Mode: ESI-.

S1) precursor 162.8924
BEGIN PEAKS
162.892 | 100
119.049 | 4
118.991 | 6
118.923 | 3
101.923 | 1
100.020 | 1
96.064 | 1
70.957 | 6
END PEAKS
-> Likely inorganic or metal-containing ion. A better scan would help confirm this. tR 20.8 min. Energy setting: 21.5.

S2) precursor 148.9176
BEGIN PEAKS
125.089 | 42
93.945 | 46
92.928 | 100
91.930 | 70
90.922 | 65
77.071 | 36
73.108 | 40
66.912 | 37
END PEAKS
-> Likely inorganic or metal-containing ion. The spectrum may be mixed. tR 20.7 min. Energy setting: 21.5.

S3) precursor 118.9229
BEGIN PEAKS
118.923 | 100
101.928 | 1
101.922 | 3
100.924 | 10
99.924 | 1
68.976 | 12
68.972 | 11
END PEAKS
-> Likely inorganic or metal-containing ion. The spectrum may be mixed. tR 20.8 min. Energy setting: 21.5.

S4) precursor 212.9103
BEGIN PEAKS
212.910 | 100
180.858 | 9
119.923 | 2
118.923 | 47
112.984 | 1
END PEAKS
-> Likely inorganic or metal-containing ion. tR 20.8 min. Energy setting: 21.5.

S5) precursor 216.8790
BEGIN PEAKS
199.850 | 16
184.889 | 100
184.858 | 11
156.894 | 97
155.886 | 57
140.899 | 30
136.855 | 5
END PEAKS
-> Likely inorganic or metal-containing ion. tR 20.7 min. Energy setting: 21.5.

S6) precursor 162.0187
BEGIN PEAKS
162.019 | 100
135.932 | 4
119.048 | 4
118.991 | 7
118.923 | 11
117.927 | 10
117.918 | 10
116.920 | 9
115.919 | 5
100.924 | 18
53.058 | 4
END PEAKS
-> Likely inorganic or metal-containing ion. The spectrum may be mixed. tR 20.8 min. Energy setting: 21.5.

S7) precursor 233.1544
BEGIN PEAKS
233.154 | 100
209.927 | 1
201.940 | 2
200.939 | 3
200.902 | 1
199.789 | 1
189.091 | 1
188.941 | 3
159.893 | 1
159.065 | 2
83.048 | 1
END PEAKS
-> Likely inorganic or metal-containing ion. A better scan would help confirm this. tR 20.8 min. Energy setting: 21.5.

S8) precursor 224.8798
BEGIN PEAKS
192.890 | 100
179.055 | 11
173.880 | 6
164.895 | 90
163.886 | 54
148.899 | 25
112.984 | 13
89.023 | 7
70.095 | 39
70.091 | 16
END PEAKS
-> Likely inorganic or metal-containing ion. The spectrum may be mixed. tR 20.8 min. Energy setting: 21.5.

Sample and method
Source: Solanum lycopersicum
Acquired on: Thermo Q Exactive Plus Orbitrap
Preparation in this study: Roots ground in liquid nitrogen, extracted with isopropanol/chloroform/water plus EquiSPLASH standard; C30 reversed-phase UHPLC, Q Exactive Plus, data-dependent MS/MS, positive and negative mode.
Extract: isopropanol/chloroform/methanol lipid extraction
Method: C30 reversed phase, negative mode
Material: roots
Treatment: control (no waterlogging)
Strain: Moneymaker
Title: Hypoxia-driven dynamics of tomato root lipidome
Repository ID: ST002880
